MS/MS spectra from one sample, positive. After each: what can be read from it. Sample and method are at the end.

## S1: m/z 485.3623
161.1327 29 C12H17+
181.0837 24 C8H14NaO3+
443.3158 47 C26H44NaO4+
483.3817 41
485.3619 999 C29H50NaO4+ precursor
ID: Ion C29H50NaO4+, likely [M+Na]+ of C29H50O4; structure open. Class: Prenol lipids. This ion alone may not settle the call. Estimated probability 0.84. RT = 8.8 min

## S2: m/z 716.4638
121.0283 25 C7H5O2+
171.1026 33 C9H15O3+
203.1067 20 C13H15O2+
227.1285 32 C12H19O4+
233.0755 24
261.1839 27 C17H25O2+
361.2408 21
383.2062 23
402.2399 24
417.2224 37
449.2940 22 C23H45O6S+
501.3456 24
527.2601 25
650.9341 34
651.4247 23 C33H63O12+
672.9437 22
713.4352 59
714.4494 33
716.4636 999 C34H70NO12S+ precursor
ID: Ion formula probably C34H70NO12S+. A better scan would help confirm this. Estimated probability 0.79. RT = 8.9 min

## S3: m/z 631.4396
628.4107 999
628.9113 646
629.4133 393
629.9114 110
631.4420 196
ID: Ion formula probably C32H64NaO10+. RT = 8.9 min

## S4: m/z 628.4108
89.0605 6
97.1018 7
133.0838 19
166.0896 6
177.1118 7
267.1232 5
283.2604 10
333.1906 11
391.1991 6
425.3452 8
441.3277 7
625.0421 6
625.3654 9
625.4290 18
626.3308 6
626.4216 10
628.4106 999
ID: Ion formula probably C30H62NO10S+. A better scan would help confirm this. RT = 8.9 min

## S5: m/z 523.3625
107.0846 20
131.0875 17 C10H11+
133.1001 23
161.0937 17 C9H14NaO+
179.1062 18
187.1469 18
203.1787 19
209.0780 51 C9H14NaO4+
211.0932 159 C9H16NaO4+
212.0991 30
217.1577 27
245.1391 16
257.2489 18 C16H33O2+
262.9225 20
265.1039 22
267.1194 39
313.2764 87 C19H37O3+
314.2747 25
520.3391 19
520.3694 19
521.3459 257
523.3612 999 C28H52NaO7+ precursor
ID: Composition C28H52NaO7+; not identified further. Estimated probability 1.00. RT = 9.1 min

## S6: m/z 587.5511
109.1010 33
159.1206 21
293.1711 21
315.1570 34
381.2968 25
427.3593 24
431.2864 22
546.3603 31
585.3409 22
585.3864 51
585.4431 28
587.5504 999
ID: Composition C36H72N2NaO2+; not identified further. This ion alone may not settle the call. RT = 9.2 min

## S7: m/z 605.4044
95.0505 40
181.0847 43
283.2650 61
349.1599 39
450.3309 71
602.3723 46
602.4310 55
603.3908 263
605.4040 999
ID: Ion formula probably C40H54NaO3+. This ion alone may not settle the call. RT = 9.3 min

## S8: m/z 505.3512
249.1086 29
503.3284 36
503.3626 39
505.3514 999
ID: Ion formula probably C30H49O6+. A better scan would help confirm this. RT = 9.4 min

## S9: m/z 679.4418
179.0692 25
211.0946 60
216.9209 24
227.1322 22
421.2253 27 C21H34NaO7+
423.1965 89 C20H32NaO8+
424.2098 28
470.3542 24
491.3339 44
492.3383 37
505.3417 46 C26H49O9+
506.3500 49
676.4562 96
677.3150 35
677.4510 178
679.4431 999 C36H64NaO10+ precursor
ID: Ion formula probably C36H64NaO10+. A better scan would help confirm this. Estimated probability 0.70. RT = 9.4 min

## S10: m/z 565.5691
281.2959 194 C18H37N2+
282.2793 748 C18H36NO+
283.2830 164
284.2901 41
298.3442 41 C20H44N+
299.3055 302 C18H39N2O+
300.3084 81
309.3260 216 C20H41N2+
310.3113 999 C20H40NO+
311.3162 198
327.3354 228 C20H43N2O+
387.2483 51
562.3824 73
563.3123 54
563.3497 41
563.3985 108
ID: Likely N-[2-(hexadecanoylamino)ethyl]octadecanamide, CCCCCCCCCCCCCCCCCC(=O)NCCNC(=O)CCCCCCCCCCCCCCC or a close isomer (C36H72N2O2, [M+H]+). Estimated probability 0.72. RT = 9.5 min.
Structure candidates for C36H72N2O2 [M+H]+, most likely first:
N-[2-(hexadecanoylamino)ethyl]octadecanamide, CCCCCCCCCCCCCCCCCC(=O)NCCNC(=O)CCCCCCCCCCCCCCC (0.72)
other (0.28)

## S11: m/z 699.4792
295.1510 18
387.2476 40 C22H36NaO4+
401.2298 51
664.4419 19
696.4622 42
697.4536 45
699.4757 999 C40H68NaO8+ precursor
ID: Ion formula probably C40H68NaO8+. A better scan would help confirm this. Estimated probability 0.71. RT = 9.5 min

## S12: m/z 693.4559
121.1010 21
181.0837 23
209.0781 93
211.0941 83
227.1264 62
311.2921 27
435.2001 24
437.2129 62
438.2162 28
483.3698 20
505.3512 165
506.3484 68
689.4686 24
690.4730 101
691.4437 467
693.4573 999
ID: Composition C37H66NaO10+; not identified further. RT = 9.6 min

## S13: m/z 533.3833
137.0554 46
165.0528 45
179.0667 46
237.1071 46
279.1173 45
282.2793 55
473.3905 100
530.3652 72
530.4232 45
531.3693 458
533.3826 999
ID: Ion formula probably C30H54NaO6+. A better scan would help confirm this. RT = 9.6 min

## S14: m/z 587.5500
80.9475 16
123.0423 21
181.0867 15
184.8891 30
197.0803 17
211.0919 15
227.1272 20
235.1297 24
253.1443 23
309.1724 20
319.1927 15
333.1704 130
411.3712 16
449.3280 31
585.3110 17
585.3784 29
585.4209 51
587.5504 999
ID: Ion formula probably C36H72N2NaO2+. This ion alone may not settle the call. RT = 9.6 min

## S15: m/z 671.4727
97.1013 82 C7H13+
125.0958 300 C8H13O+
135.1173 93 C10H15+
153.0893 67
171.1023 381 C9H15O3+
189.1126 294 C9H17O4+
227.1284 999 C12H19O4+
228.1328 70
239.2345 75 C16H31O+
245.1364 61 C12H21O5+
277.1751 68
283.2652 108 C18H35O2+
311.2963 169 C20H39O2+
312.2979 73
397.2211 349 C21H33O7+
398.2263 137
413.2123 55
415.2316 351 C21H35O8+
416.2307 64
417.2171 123 C20H33O9+
419.2658 57 C21H39O8+
483.3672 534 C28H51O6+
484.3647 98
653.4609 237 C37H65O9+
654.4680 78
668.4927 88
668.6117 56
669.4326 222
ID: Ion formula probably C37H67O10+. RT = 9.6 min

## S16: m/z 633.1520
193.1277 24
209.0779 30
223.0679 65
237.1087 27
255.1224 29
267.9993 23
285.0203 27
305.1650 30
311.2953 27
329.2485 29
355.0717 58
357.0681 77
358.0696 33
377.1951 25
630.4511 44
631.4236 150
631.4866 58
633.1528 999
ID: Likely siloxane background ion. A better scan would help confirm this. Estimated probability 0.93. RT = 9.6 min

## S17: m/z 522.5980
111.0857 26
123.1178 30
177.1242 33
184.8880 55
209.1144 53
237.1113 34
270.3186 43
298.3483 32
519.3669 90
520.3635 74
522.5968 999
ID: Ion formula probably C36H76N+. A better scan would help confirm this. RT = 9.7 min

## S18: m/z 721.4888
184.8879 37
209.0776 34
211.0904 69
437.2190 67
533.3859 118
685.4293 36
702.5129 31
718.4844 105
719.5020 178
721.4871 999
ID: Ion formula probably C39H70NaO10+. A better scan would help confirm this. RT = 10.0 min

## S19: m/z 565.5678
149.0975 58 C10H13O+
153.0493 49
281.2981 117 C18H37N2+
282.2791 999 C18H36NO+
283.2811 131
299.3044 170 C18H39N2O+
309.3230 53
310.3090 812 C20H40NO+
311.3134 203
327.3363 132 C20H43N2O+
328.3420 66
562.4164 78
563.3780 138
563.4252 122
565.5653 49 C36H73N2O2+ precursor
ID: Likely N-[2-(hexadecanoylamino)ethyl]octadecanamide, CCCCCCCCCCCCCCCCCC(=O)NCCNC(=O)CCCCCCCCCCCCCCC or a close isomer (C36H72N2O2, [M+H]+). Estimated probability 0.72. RT = 10.0 min.
Structure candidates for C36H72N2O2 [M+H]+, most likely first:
N-[2-(hexadecanoylamino)ethyl]octadecanamide, CCCCCCCCCCCCCCCCCC(=O)NCCNC(=O)CCCCCCCCCCCCCCC (0.72)
other (0.28)

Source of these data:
Organism: Homo sapiens
Instrument: maXis
Study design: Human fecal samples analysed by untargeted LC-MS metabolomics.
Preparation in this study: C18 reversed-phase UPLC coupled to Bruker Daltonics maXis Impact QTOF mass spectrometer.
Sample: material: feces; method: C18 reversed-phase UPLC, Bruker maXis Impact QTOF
Project: ONR - Human- QTOF
